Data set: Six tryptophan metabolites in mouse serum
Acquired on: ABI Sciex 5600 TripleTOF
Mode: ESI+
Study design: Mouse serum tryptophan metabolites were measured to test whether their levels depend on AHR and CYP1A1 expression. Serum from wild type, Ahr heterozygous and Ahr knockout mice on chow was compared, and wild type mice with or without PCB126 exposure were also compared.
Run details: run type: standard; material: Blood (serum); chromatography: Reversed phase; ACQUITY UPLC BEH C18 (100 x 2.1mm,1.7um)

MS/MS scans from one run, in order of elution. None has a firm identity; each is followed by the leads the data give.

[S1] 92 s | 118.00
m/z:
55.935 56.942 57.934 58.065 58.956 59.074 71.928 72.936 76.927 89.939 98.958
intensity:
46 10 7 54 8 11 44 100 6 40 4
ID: Reads as inorganic or metal-containing ion. Confidence 0.80.

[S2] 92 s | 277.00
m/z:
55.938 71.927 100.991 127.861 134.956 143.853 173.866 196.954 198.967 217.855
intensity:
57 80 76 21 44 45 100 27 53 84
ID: Reads as inorganic or metal-containing ion. A better scan would help confirm this. Confidence 0.78.

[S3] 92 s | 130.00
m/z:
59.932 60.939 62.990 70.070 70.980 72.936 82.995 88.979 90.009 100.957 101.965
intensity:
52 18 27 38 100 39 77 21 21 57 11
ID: Reads as inorganic or metal-containing ion. A better scan would help confirm this. Confidence 0.78.

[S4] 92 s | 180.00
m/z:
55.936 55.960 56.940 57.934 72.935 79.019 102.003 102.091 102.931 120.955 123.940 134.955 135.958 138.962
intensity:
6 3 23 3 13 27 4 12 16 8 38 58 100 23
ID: Reads as inorganic or metal-containing ion. Confidence 0.80.

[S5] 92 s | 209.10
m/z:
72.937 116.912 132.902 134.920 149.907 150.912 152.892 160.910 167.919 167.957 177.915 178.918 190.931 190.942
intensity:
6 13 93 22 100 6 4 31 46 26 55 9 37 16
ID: Reads as inorganic or metal-containing ion. Confidence 0.80.

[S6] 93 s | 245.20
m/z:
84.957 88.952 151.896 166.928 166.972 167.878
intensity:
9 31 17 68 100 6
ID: Reads as inorganic or metal-containing ion. A better scan would help confirm this. Confidence 0.78.

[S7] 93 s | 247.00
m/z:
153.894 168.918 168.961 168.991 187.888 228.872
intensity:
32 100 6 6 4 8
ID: Reads as inorganic or metal-containing ion. Confidence 0.80.

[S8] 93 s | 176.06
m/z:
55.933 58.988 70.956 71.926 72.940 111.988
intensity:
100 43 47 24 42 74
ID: Reads as inorganic or metal-containing ion. A better scan would help confirm this. Confidence 0.78.
